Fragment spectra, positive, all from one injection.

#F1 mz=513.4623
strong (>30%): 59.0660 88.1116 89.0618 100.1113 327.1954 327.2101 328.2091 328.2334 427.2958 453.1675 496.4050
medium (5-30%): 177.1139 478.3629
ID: Fragments with one fitting formula: 100.1113 C6H14N+, 88.1116 C5H14N+. No formula scored well. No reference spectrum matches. Eluted at 235 s.

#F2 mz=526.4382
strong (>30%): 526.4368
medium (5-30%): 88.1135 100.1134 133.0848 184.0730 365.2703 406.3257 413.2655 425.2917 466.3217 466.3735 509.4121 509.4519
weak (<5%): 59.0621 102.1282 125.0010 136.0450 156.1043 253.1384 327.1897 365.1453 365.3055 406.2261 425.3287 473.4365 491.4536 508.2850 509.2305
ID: Precursor loses NH3 to 509.4121. Fragments with one fitting formula: 102.1282 C6H16N+. No formula scored well. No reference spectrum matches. Eluted at 236 s.

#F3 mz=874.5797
strong (>30%): 874.5759 [precursor]
medium (5-30%): 184.0738 [C5H15NO4P+] 856.5690 [C46H83NO11P+ (loss of H2O)]
weak (<5%): 124.9962 578.3993 [C33H57NO5P+] 633.4459 662.4220 [C30H65NO12P+] 662.4468 674.4477 746.4763 746.5085 756.4808 [C40H71NO10P+] 768.4755 786.4885 [C41H73NO11P+ (loss of C5H12O)] 804.5597 806.5587 [C42H81NO11P+ (loss of C4H4O)] 806.5835 820.5267 822.5657 838.5538 838.5748 839.5908 840.5704 840.5961 857.5681
ID: Tentatively CCCCCCCCCCCCCCCCCC(=O)OCC(COP(=O)([O-])OCC[N+](C)(C)C)OC(=O)CCCC=CCC1C2CC(OO2)C1C=CC(CCCCC)OO or a related isomer (C46H84NO12P, [M+H]+). Eluted at 236 s.
Structure candidates for C46H84NO12P [M+H]+, most likely first: CCCCCCCCCCCCCCCCCC(=O)OCC(COP(=O)([O-])OCC[N+](C)(C)C)OC(=O)CCCC=CCC1C2CC(OO2)C1C=CC(CCCCC)OO (56%); CCC=CCC(O)C=CC1OC(O)CC(O)C1CC=CCCCC(=O)OC(COC(=O)CCCCCCCCCCCCCCCCC)COP(=O)([O-])OCC[N+](C)(C)C (5%); something else (39%)

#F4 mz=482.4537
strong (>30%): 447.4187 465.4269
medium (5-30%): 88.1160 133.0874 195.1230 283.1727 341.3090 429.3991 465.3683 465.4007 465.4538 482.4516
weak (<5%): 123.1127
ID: Precursor loses NH3 to 465.4269, H2O + NH3 to 447.4187. No formula scored well. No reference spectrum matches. Eluted at 242 s.

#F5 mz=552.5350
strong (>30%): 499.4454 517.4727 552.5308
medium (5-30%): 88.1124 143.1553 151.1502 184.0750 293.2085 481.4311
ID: Fragments with one fitting formula: 143.1553 C8H19N2+, 88.1124 C5H14N+. No formula scored well. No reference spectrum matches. Eluted at 242 s.

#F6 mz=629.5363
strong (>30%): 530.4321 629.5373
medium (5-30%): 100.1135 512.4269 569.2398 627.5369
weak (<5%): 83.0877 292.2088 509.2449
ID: Candidate ion formulas, none certain: C37H73O7+ (44% of fragment height). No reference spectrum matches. Eluted at 243 s.

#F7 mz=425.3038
strong (>30%): 369.2429 [C24H33O3+ (loss of C4H8)] 425.3053 [precursor]
medium (5-30%): 245.1529 [C16H21O2+] 313.1812 [C20H25O3+]
weak (<5%): 88.1129 151.1485 [C11H19+] 257.1134 271.1673 285.1866 [C19H25O2+] 311.1648 [C20H23O3+] 327.2333 [C22H31O2+ (loss of C6H10O)] 339.2668 [C24H35O+ (loss of C4H6O2)] 341.2490 [C23H33O2+ (loss of C5H8O)] 368.2361 397.3123 [C27H41O2+ (loss of CO)]
ID: Tentative composition C28H41O3+. Eluted at 248 s.

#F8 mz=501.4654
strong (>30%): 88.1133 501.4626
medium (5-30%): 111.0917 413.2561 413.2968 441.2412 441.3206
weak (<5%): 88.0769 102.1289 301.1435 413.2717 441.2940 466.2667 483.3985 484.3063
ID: Fragments with one fitting formula: 111.0917 C6H11N2+, 102.1289 C6H16N+, 88.1133 C5H14N+, 88.0769 C4H10NO+. No formula scored well. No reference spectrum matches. Eluted at 250 s.

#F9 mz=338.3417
strong (>30%): 256.2638 [C16H34NO+ (loss of C6H10)] 338.3429 [precursor]
ID: C22H44NO+; most likely C22H43NO as [M+H]+. No structure assigned. A better scan would help confirm this. Eluted at 251 s.

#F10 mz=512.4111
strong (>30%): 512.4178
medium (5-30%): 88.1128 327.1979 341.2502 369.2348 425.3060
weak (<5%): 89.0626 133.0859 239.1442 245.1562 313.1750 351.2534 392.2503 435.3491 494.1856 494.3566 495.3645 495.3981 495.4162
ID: Candidate ion formulas, none certain: C33H54NO3+ (53% of fragment height). The first would be C33H53NO3 as [M+H]+. If C33H54NO3+: peaks explained: 425.3060 C28H41O3+, 341.2502 C23H33O2+, 327.1979 C21H27O3+, 239.1442 C17H19O+, 88.1128 C5H14N+. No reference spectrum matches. Eluted at 257 s.

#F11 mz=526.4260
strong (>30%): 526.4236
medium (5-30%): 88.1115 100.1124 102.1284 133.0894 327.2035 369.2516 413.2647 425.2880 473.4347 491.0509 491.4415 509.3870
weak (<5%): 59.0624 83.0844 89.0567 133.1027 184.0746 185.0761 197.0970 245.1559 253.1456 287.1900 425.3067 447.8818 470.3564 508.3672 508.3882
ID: C34H56NO3+; most likely C34H55NO3 as [M+H]+. No structure assigned. Eluted at 257 s.

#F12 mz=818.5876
strong (>30%): 818.5902 [precursor]
medium (5-30%): 184.0731 [C5H15NO4P+] 800.5792 [C44H83NO9P+ (loss of H2O)]
ID: Tentative composition C44H85NO10P+. Eluted at 260 s.

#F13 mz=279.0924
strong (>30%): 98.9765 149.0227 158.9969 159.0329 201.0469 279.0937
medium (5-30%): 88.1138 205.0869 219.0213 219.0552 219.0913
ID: Likely metal adduct ion. Eluted at 261 s.

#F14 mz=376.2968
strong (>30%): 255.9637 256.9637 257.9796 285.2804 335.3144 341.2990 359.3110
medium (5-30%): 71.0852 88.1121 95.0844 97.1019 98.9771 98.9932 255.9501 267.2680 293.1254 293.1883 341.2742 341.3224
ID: Fragments with one fitting formula: 97.1019 C7H13+, 88.1121 C5H14N+, 71.0852 C5H11+. No formula scored well. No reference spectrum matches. Eluted at 263 s.

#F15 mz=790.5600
strong (>30%): 184.0732 [C5H15NO4P+] 756.5530 772.5477 [C42H79NO9P+ (loss of H2O)] 790.5574 [precursor]
medium (5-30%): 754.5364 [C42H77NO8P+ (loss of 2 H2O)]
weak (<5%): 702.4692 [C37H69NO9P+ (loss of C5H12O)]
ID: Tentative composition C42H81NO10P+. Eluted at 265 s.

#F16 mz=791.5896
strong (>30%): 184.0727 [C5H15NO4P+] 757.5543 [C41H78N2O8P+ (loss of CH6O)] 773.5510
medium (5-30%): 185.0756 755.5379
weak (<5%): 703.4720
ID: Tentative composition C42H84N2O9P+. Another ion of the same compound would help confirm this. Eluted at 265 s.

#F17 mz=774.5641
strong (>30%): 756.5524 [C42H79NO8P+ (loss of H2O)] 774.5608 [precursor]
medium (5-30%): 184.0716 436.3066 [C25H42NO5+] 437.3141
ID: A weak lead: PC 34:2;O, C42H80NO9P, [M+H]+. A better scan would help confirm this. Eluted at 267 s.

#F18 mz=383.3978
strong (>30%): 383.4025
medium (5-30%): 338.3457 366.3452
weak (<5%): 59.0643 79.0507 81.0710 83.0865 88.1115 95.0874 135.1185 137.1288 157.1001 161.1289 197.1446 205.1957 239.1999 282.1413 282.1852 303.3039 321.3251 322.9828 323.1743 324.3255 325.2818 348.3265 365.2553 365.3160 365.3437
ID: Tentative composition C24H51N2O+. A better scan would help confirm this. Eluted at 269 s.

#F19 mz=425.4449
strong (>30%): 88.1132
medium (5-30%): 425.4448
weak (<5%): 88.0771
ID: Fragments with one fitting formula: 88.1132 C5H14N+. Candidate ion formulas, none certain: C27H57N2O+ (49% of fragment height). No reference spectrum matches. Eluted at 269 s.

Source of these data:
Sample origin: Mus musculus
Health: diabetic
Material: plasma
Genotype: db/db
Enos background: +/+
Title: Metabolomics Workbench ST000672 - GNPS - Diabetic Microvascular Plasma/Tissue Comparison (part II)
Keywords: Metabolomics Workbench, ST000672, MS analysis
Repository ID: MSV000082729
